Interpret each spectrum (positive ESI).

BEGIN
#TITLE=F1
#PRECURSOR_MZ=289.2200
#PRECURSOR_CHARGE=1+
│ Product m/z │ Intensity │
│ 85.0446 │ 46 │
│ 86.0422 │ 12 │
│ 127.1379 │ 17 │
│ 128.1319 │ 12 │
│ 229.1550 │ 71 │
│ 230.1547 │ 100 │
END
Best ion formula, uncertain: C15H30NO4+. The selected precursor is its M+1 isotope peak. tR 10.5 min.

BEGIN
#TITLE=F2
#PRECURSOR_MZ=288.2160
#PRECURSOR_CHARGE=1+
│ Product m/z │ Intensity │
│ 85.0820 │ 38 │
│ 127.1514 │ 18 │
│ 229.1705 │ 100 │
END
Best ion formula, uncertain: C15H30NO4+. This scan alone may not settle the call. Some main peaks are unassigned, so the spectrum may be mixed. tR 10.5 min.

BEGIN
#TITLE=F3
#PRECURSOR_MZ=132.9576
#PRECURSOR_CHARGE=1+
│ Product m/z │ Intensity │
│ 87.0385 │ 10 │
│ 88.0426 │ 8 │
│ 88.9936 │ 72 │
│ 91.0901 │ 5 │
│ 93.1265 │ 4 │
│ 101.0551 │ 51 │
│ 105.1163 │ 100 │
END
Reads as inorganic or metal-containing ion. This scan alone may not settle the call. tR 10.5 min.

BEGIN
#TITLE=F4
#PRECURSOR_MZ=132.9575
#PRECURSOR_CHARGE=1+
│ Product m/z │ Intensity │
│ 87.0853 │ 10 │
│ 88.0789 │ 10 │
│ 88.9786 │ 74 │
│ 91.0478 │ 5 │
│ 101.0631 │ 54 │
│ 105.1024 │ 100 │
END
Reads as inorganic or metal-containing ion. This scan alone may not settle the call. tR 10.5 min.

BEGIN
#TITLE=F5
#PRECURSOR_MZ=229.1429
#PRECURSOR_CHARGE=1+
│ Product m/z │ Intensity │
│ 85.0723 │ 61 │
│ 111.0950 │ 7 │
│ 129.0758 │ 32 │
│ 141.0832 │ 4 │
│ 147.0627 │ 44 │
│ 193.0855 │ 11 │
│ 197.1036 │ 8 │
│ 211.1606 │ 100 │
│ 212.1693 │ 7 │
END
Best ion formula, uncertain: C12H21O4+. This scan alone may not settle the call. Some main peaks are unassigned, so the spectrum may be mixed. tR 10.5 min.

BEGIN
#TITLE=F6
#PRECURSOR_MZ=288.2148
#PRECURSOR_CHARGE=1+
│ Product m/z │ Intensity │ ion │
│ 85.0582 │ 35 │  │
│ 127.1540 │ 16 │  │
│ 229.1776 │ 100 │ C13H25O3+ (loss of C2H5NO) │
END
Best ion formula, uncertain: C15H30NO4+. This scan alone may not settle the call. tR 10.5 min.

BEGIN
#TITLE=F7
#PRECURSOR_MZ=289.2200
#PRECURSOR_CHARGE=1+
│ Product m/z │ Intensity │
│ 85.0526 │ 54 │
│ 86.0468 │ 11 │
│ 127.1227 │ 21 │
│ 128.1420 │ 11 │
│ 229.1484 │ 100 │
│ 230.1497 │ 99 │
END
Best ion formula, uncertain: C15H30NO4+. The selected precursor is its M+1 isotope peak. tR 10.5 min.

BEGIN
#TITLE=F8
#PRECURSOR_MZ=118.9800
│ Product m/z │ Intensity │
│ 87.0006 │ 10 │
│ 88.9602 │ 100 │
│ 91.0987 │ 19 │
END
Reads as inorganic or metal-containing ion. This scan alone may not settle the call. tR 10.5 min.

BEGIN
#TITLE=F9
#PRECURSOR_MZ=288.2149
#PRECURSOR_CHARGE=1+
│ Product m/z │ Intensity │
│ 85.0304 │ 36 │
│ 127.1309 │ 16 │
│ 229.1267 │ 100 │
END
Best ion formula, uncertain: C15H30NO4+. This scan alone may not settle the call. Some main peaks are unassigned, so the spectrum may be mixed. tR 10.5 min.

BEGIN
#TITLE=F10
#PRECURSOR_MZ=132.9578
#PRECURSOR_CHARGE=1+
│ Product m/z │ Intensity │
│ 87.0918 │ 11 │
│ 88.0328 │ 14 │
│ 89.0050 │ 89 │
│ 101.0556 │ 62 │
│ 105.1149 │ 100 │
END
Reads as inorganic or metal-containing ion. This scan alone may not settle the call. tR 10.5 min.

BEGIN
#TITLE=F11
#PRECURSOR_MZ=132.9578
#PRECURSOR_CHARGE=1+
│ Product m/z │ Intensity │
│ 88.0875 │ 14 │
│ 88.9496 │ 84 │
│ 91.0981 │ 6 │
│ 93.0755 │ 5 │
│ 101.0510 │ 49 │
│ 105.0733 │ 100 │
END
Reads as inorganic or metal-containing ion. This scan alone may not settle the call. tR 10.5 min.

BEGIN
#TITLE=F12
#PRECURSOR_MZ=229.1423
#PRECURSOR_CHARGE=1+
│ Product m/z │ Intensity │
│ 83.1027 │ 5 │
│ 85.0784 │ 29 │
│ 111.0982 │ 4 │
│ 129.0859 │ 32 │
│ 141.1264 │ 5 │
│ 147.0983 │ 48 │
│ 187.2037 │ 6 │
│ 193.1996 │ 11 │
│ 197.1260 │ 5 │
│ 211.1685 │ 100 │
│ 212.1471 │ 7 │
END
Best ion formula, uncertain: C12H21O4+. This scan alone may not settle the call. Some main peaks are unassigned, so the spectrum may be mixed. tR 10.5 min.

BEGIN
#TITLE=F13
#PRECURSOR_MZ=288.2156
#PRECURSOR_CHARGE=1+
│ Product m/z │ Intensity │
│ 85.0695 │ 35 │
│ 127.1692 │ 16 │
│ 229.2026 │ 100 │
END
The ion is C15H30NO4+. This scan alone may not settle the call. tR 10.5 min.

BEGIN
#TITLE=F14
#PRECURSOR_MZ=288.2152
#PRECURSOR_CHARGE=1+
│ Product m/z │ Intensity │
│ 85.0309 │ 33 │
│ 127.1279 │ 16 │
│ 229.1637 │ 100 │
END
The ion is C15H30NO4+. This scan alone may not settle the call. Some main peaks are unassigned, so the spectrum may be mixed. tR 10.5 min.

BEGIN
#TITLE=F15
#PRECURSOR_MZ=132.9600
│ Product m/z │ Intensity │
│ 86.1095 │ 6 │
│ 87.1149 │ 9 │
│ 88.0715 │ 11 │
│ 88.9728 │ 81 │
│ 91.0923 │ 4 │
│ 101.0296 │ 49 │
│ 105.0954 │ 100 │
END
Reads as inorganic or metal-containing ion. This scan alone may not settle the call. tR 10.5 min.

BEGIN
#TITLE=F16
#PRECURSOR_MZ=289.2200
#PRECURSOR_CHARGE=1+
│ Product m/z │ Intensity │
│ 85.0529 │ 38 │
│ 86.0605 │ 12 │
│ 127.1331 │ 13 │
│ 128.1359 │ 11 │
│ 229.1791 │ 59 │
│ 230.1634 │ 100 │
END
Best ion formula, uncertain: C15H30NO4+. The selected precursor is its M+1 isotope peak. tR 10.5 min.

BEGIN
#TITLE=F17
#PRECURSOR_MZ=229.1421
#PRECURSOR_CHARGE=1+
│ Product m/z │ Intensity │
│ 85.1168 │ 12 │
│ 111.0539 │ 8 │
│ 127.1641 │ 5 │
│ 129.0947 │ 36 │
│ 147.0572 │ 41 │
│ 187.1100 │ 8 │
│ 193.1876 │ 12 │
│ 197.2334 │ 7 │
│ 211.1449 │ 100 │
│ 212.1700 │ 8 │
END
Best ion formula, uncertain: C12H21O4+. This scan alone may not settle the call. Some main peaks are unassigned, so the spectrum may be mixed. tR 10.5 min.

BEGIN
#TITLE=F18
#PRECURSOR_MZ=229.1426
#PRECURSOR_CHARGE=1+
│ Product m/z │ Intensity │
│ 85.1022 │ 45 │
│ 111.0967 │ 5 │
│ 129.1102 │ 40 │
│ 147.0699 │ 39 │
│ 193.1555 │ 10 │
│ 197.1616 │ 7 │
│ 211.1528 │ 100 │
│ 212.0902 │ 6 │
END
Best ion formula, uncertain: C12H21O4+. This scan alone may not settle the call. Some main peaks are unassigned, so the spectrum may be mixed. tR 10.5 min.

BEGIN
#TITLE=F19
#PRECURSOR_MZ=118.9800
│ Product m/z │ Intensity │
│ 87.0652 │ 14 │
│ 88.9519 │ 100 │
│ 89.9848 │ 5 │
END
Reads as inorganic or metal-containing ion. This scan alone may not settle the call. tR 10.5 min.

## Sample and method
Source: Homo sapiens
Instrument: LTQ Orbitrap Velos (Thermo Scientific)
Study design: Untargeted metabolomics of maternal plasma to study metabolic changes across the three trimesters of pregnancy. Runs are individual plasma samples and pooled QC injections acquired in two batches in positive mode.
Sample: material: maternal plasma
Study: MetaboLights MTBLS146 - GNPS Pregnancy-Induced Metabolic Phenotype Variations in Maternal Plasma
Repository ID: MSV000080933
